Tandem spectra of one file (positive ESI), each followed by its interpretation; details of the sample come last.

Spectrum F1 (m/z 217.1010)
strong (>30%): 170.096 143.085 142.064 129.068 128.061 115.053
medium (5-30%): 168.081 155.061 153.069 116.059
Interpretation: Candidate ion formulas, none certain: C17H13+, score 0.58; C14H17S+, score 0.10. If C17H13+: main product ions: 153.069 C12H9+, 129.068 C10H9+, 115.053 C9H7+. tR 255 s.

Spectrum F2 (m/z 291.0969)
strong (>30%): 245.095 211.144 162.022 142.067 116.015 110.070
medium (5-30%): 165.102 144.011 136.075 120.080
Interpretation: Candidate ion formulas, none certain: C11H19N2O5S+, score 0.13. tR 255 s.

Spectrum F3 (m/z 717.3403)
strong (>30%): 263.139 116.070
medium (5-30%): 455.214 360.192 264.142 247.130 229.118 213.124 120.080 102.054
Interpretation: Ion C34H49N6O11+, likely [M+H]+ of C34H48N6O11; structure open. Confidence 0.78. tR 240 s.
Peak formulas, by exact mass: 102.054: C4H8NO2+; 116.070: C5H10NO2+

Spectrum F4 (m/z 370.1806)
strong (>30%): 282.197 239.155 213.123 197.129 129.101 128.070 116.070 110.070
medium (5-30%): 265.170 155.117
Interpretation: Fragments with one fitting formula: 116.070 C5H10NO2+. tR 239 s.

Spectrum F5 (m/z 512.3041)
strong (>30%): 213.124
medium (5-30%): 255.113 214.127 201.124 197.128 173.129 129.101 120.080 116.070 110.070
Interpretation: Fragments with one fitting formula: 116.070 C5H10NO2+. tR 240 s.

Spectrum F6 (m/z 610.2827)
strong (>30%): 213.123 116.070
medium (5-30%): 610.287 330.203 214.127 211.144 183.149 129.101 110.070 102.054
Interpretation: Fragments with one fitting formula: 116.070 C5H10NO2+, 102.054 C4H8NO2+. tR 256 s.

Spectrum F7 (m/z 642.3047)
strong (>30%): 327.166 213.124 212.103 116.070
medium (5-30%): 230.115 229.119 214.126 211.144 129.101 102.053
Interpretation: Ion C27H44N7O11+, likely [M+H]+ of C27H43N7O11; structure open. This scan alone may not settle the call. Confidence 0.87. tR 250 s.
Peak formulas, by exact mass: 102.053: C4H8NO2+; 116.070: C5H10NO2+; 129.101: C6H13N2O+; 211.144: C11H19N2O2+

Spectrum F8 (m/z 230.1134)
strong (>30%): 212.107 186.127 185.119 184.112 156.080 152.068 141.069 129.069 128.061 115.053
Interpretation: Best ion formula, uncertain: C14H16NO2+. Confidence 0.83. tR 256 s.
Peak formulas, by exact mass: 115.053: C9H7+; 129.069: C10H9+; 141.069: C11H9+; 152.068: C8H10NO2+; 156.080: C11H10N+; 184.112: C13H14N+; 186.127: C13H16N+; 212.107: C14H14NO+

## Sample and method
Organism or sample type: Photorhabdus or Xenorhabdus
Instrument: impact
Preparation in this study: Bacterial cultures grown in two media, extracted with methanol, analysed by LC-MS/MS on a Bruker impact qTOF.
Material: bacterial culture extract
Method: Bruker impact qTOF LC-MS/MS
Extract: methanol
Dataset: PhotoXeno Thai screen
